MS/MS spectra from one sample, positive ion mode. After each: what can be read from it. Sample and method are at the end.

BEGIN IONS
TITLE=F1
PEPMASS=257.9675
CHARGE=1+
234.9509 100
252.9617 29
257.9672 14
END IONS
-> Likely inorganic or metal-containing ion. Eluted at 2.6 min.

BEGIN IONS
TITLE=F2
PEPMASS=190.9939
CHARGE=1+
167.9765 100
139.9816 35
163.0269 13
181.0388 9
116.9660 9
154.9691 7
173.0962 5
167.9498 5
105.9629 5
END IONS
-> Likely inorganic or metal-containing ion. Eluted at 2.5 min.

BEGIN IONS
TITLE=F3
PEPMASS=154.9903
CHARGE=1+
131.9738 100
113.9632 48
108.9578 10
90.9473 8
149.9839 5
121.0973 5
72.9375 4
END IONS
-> Likely inorganic or metal-containing ion. Eluted at 3.5 min.

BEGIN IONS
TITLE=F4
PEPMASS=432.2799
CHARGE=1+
133.0856 100 C6H13O3+ (*CCOCCOCCO)
89.0593 83 C4H9O2+ (*CCOCCO)
177.1115 23 C8H17O4+ (*CCOCCOCCOCCO)
107.0703 9 C4H11O3+ (*OCCOCCO)
415.2522 7 C18H39O10+ (NH3 lost)
151.0959 4 C6H15O4+ (*OCCOCCOCCO)
57.9094 4
258.0397 4
END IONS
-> Likely Nonaethylene glycol, OCCOCCOCCOCCOCCOCCOCCOCCOCCO (C18H38O10, [M+NH4]+). Class: Organooxygen compounds. Eluted at 3.4 min.
Structure candidates for C18H38O10 [M+NH4]+, most likely first: Nonaethylene glycol, OCCOCCOCCOCCOCCOCCOCCOCCOCCO (0.86) | not listed (0.14)

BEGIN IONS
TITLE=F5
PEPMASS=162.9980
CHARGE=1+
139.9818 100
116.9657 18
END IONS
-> Likely inorganic or metal-containing ion. Eluted at 2.5 min.

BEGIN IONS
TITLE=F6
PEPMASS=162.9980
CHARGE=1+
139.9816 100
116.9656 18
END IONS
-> Likely inorganic or metal-containing ion. Eluted at 3.2 min.

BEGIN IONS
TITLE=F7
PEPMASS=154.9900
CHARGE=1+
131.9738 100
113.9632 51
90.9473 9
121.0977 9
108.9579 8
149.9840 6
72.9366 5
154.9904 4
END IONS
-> Likely inorganic or metal-containing ion. Eluted at 3.0 min.

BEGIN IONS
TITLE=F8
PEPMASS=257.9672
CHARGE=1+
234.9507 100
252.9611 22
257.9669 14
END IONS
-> Likely inorganic or metal-containing ion. Eluted at 3.0 min.

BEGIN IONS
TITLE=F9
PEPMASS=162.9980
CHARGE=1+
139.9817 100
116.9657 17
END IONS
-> Likely inorganic or metal-containing ion. Eluted at 3.2 min.

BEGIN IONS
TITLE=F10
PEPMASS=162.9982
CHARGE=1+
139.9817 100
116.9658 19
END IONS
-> Likely inorganic or metal-containing ion. Eluted at 3.5 min.

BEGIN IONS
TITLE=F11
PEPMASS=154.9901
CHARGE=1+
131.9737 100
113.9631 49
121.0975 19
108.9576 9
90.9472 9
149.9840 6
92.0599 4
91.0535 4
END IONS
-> Reads as iron adduct ion (FeC4H7N2O+). Eluted at 2.9 min.

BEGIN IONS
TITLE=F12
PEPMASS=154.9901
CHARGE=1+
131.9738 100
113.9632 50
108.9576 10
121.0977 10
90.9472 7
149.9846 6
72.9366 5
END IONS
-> Likely inorganic or metal-containing ion. Eluted at 3.1 min.

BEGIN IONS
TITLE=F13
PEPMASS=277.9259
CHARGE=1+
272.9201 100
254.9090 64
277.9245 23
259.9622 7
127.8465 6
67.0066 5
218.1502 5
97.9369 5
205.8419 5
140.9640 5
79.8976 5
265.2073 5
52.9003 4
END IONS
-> Likely inorganic or metal-containing ion. Eluted at 2.6 min.

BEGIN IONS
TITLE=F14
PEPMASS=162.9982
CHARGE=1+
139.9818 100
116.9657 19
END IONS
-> Likely inorganic or metal-containing ion. Eluted at 3.4 min.

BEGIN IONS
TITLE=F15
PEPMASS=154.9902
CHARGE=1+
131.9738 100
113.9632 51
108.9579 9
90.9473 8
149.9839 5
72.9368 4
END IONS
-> Likely inorganic or metal-containing ion. Eluted at 3.4 min.

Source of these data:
Acquired on: LTQ Orbitrap Elite
Study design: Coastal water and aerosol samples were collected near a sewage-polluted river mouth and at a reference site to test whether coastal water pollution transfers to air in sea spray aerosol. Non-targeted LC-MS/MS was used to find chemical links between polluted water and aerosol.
Run details: run type: blank
Title: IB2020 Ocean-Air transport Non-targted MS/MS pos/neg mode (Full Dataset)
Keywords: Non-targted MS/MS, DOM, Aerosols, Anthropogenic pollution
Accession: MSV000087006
